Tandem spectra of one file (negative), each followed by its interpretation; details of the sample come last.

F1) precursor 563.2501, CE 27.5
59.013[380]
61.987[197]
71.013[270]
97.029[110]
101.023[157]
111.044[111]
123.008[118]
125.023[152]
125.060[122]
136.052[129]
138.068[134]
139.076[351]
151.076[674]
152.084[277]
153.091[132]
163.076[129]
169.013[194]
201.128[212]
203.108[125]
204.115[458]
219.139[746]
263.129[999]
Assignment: By mass alone: 152.084 C7H10N3O-, 138.068 C6H8N3O-.

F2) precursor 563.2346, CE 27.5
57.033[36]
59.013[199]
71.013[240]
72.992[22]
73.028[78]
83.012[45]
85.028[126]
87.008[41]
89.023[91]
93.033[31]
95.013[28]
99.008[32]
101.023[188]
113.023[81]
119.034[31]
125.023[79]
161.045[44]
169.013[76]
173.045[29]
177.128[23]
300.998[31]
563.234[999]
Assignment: Ion C25H39O14-, likely [M-H]- of C25H40O14; structure open.

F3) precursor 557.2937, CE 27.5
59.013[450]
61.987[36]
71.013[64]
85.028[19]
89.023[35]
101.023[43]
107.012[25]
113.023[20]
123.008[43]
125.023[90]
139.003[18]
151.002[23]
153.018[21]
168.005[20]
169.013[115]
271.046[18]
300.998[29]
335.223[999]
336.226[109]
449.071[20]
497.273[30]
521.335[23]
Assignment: Unknown.

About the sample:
Source given for the study: Triadica sebifera
Acquired on: Q Exactive
Project: Reference metabolome of Triadica sebifera, several tissues, redundant spectra removed
